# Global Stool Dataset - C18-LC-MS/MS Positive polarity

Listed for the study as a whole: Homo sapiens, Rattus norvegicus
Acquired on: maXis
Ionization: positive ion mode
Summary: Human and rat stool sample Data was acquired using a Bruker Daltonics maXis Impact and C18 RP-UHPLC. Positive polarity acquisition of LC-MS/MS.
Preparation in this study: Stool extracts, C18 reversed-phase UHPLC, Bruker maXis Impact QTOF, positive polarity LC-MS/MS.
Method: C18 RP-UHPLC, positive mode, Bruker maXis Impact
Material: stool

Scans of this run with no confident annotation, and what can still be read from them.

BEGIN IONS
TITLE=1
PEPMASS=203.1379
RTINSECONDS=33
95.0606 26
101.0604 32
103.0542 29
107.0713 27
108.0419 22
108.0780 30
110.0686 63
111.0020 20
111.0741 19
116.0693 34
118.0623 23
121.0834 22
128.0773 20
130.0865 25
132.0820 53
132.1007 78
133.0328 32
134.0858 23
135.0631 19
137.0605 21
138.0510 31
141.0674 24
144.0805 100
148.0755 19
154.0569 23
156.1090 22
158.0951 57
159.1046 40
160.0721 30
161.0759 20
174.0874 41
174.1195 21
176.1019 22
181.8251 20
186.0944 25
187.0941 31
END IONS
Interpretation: Tentative composition C9H19N2O3+. This scan alone may not settle the call. Some main peaks are unassigned, so the spectrum may be mixed.

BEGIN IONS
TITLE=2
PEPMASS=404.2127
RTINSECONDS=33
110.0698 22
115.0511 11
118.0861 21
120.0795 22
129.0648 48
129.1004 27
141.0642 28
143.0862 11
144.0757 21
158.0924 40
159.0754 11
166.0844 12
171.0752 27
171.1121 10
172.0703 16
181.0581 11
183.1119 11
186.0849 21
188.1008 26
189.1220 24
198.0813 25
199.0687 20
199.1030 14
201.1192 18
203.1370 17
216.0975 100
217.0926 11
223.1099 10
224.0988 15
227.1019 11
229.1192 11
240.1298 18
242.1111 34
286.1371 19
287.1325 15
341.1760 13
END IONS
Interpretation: By mass alone: 172.0703 C6H10N3O3+, 143.0862 C11H11+, 118.0861 C5H12NO2+. No confident formula. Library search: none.

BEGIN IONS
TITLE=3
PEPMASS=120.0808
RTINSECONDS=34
91.0537 19 C7H7+ loss of CH3N
91.0670 11
92.0595 6
102.0469 6
103.0544 100 C8H7+ loss of NH3
104.0571 26
105.0587 6
107.0706 7
117.0593 10
118.0628 20
120.0799 12 C8H10N+ (precursor)
END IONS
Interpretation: Composition C8H10N+; not identified further. This scan alone may not settle the call. Confidence 0.90.

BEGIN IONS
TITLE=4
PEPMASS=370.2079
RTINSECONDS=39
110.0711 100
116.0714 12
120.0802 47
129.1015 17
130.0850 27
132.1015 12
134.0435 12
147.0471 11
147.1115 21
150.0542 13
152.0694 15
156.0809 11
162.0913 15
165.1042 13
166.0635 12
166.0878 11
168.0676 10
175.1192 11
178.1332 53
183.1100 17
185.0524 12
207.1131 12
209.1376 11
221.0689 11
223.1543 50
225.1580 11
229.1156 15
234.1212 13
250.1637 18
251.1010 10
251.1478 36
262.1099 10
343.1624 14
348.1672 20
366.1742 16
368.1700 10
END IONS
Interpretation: By mass alone: 156.0809 C11H10N+, 147.1115 C6H15N2O2+, 120.0802 C8H10N+, 116.0714 C5H10NO2+. No confident formula. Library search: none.

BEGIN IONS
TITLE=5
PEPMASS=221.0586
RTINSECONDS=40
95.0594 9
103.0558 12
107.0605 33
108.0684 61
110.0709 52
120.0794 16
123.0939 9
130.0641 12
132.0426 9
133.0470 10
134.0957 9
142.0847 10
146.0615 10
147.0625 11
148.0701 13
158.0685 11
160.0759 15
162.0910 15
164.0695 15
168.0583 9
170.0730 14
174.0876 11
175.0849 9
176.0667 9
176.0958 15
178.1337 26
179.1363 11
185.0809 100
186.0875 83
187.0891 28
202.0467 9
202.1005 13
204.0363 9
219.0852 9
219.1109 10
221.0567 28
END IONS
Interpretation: Likely formula C10H9ClN4 ([M+H]+, ion C10H10ClN4+).

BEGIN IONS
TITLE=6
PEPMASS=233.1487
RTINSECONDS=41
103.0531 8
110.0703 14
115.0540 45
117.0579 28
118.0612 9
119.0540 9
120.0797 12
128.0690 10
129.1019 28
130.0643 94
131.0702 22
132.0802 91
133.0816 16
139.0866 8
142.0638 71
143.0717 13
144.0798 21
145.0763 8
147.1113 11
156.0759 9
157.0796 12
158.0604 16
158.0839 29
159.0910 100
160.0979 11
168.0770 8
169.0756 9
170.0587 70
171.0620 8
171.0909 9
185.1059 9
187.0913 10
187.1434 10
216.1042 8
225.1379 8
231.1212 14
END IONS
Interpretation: Tentative composition C10H21N2O4+. This scan alone may not settle the call.

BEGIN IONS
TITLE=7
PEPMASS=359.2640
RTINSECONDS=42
110.0707 9 C5H8N3+
129.1017 100 C6H13N2O+
129.1290 9
130.0827 6
130.1048 12
132.1023 6 C6H14NO2+
138.1268 19 C9H16N+
143.1175 7 C7H15N2O+
153.1168 6
156.0747 6
161.0514 5
169.0927 6
171.1129 6 C8H15N2O2+ loss of C9H20N2O2
183.0784 7
183.1488 33 C10H19N2O+ loss of C7H16N2O3
185.1635 7 C10H21N2O+ loss of C7H14N2O3
186.1207 7
198.0999 6
199.1046 6
200.1725 9
201.0896 8
210.1571 14
211.1409 9 C6H19N4O4+ loss of C11H16
217.0972 8
226.1161 6
228.1736 7 C16H22N+ loss of CH13N3O4
237.1402 7
240.1227 7
244.1640 8 C11H22N3O3+ loss of C6H13NO
246.1824 6
258.1001 5
268.1288 6
298.1052 7
313.1186 8
357.1743 10
359.2628 11 C17H35N4O4+ (precursor)
END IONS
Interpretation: Tentative composition C17H35N4O4+. This scan alone may not settle the call. Confidence 0.78.
Ranked candidates for C17H34N4O4 [M+H]+: Lys-Val-Leu, CC(C)CC(NC(=O)C(NC(=O)C(N)CCCCN)C(C)C)C(=O)O, p=19%; Val-Lys-Leu, CC(C)CC(NC(=O)C(CCCCN)NC(=O)C(N)C(C)C)C(=O)O, p=8%; Lys-Val-Ile, CCC(C)C(NC(=O)C(NC(=O)C(N)CCCCN)C(C)C)C(=O)O, p=7%; Val-Lys-Ile, CCC(C)C(NC(=O)C(CCCCN)NC(=O)C(N)C(C)C)C(=O)O, p=3%; something else, p=63%

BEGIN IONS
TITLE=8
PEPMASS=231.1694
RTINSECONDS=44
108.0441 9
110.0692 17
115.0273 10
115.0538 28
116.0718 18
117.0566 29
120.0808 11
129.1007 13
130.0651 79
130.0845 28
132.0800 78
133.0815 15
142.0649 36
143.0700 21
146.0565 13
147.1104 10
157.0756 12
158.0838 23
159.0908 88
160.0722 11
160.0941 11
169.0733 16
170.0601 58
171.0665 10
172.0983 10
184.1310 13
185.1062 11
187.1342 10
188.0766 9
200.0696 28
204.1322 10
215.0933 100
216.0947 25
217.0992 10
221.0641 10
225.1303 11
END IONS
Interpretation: Tentative composition C11H23N2O3+. This scan alone may not settle the call. Some main peaks are unassigned, so the spectrum may be mixed.

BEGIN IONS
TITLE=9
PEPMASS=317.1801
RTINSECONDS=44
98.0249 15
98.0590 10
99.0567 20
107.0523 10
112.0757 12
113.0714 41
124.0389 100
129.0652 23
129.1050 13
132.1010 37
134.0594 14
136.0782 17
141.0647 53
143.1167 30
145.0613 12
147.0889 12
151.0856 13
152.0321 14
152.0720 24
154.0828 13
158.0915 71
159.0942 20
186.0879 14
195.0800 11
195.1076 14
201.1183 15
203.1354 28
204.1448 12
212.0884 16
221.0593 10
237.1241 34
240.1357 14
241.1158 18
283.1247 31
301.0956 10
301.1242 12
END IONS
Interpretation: By mass alone: 113.0714 C5H9N2O+. No confident formula. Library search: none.

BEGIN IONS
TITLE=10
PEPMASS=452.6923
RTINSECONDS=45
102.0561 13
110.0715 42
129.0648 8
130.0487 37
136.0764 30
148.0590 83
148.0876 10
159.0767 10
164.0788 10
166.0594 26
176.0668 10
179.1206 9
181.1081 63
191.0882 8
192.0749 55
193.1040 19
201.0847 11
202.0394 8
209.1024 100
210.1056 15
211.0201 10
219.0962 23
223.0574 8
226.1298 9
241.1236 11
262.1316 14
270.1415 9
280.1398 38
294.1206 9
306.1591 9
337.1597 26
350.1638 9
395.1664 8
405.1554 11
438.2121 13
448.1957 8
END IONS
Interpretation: By mass alone: 136.0764 C8H10NO+. No confident formula. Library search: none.

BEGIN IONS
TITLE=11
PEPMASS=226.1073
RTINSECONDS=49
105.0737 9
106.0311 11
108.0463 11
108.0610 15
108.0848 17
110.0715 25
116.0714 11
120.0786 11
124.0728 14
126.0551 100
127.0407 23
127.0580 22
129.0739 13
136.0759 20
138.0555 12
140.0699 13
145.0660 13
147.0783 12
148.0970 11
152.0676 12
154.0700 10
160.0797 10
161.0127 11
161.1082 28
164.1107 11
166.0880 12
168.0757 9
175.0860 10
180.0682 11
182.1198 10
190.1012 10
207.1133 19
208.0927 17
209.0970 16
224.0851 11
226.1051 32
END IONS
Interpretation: Likely formula C11H15NO4 ([M+H]+, ion C11H16NO4+).

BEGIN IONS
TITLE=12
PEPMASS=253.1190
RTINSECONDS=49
95.0609 10 C5H7N2+ loss of C7H10O4
103.0554 20
110.0713 31
111.0745 7
120.0806 100 C8H10N+ loss of C4H7NO4
121.0881 9
127.0337 8
129.0998 8
133.0720 10
135.0892 9
136.0862 25
136.1082 9
140.0360 10
145.0701 9
148.0867 13
148.1124 22 C10H14N+ loss of C2H3NO4
151.0658 8
152.0758 10
155.0844 8
157.0792 8
158.0744 9
161.0783 8
162.0949 10
166.0583 19
166.0843 22
168.0916 7
175.1243 11
176.1039 8
178.0840 9
181.1034 8
190.0963 11
192.0774 21
195.1177 7
209.1041 29
237.1228 11
251.1457 8
END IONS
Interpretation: Tentative composition C12H17N2O4+. This scan alone may not settle the call. Confidence 0.78.

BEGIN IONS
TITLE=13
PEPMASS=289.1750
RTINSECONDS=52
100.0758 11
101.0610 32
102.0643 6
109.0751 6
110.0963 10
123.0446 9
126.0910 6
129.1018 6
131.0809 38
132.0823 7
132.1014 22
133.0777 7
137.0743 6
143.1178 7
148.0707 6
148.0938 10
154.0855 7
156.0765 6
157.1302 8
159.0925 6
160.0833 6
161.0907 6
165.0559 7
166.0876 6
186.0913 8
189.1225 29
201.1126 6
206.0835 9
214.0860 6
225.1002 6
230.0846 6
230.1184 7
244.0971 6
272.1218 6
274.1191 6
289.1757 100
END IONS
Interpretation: Precursor loses C6H10O4 to 143.1178. By mass alone: 161.0907 C6H13N2O3+, 110.0963 C7H12N+. No confident formula. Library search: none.

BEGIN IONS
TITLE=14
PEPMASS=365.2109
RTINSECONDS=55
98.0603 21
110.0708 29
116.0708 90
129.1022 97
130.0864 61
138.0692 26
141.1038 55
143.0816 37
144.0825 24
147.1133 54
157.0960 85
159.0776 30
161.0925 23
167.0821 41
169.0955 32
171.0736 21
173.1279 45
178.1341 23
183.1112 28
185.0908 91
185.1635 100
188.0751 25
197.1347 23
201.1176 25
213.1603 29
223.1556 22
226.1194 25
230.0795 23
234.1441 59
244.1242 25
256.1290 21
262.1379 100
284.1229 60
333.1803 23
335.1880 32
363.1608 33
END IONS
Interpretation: By mass alone: 116.0708 C5H10NO2+. No confident formula. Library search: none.

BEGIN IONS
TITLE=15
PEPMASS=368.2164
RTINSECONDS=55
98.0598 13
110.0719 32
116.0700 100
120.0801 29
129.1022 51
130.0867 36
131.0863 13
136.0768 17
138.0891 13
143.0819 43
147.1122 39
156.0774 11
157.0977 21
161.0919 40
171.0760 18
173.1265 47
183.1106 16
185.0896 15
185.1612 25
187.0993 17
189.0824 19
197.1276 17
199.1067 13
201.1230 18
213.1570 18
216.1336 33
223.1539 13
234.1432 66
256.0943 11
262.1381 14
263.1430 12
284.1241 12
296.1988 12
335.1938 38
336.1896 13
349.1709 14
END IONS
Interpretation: Precursor loses CH4O to 336.1896. By mass alone: 131.0863 C10H11+, 130.0867 C6H12NO2+, 116.0700 C5H10NO2+. No confident formula. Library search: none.

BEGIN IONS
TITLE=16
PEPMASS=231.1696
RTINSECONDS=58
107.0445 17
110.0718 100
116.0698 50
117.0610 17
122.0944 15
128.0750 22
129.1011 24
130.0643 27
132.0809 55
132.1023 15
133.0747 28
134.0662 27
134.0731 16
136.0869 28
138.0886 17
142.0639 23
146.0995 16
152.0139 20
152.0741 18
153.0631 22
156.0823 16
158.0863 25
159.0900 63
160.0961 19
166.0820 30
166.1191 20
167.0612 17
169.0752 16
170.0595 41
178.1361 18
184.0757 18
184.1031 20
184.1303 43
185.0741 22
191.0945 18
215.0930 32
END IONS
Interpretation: Tentative composition C11H23N2O3+. This scan alone may not settle the call. Some main peaks are unassigned, so the spectrum may be mixed.
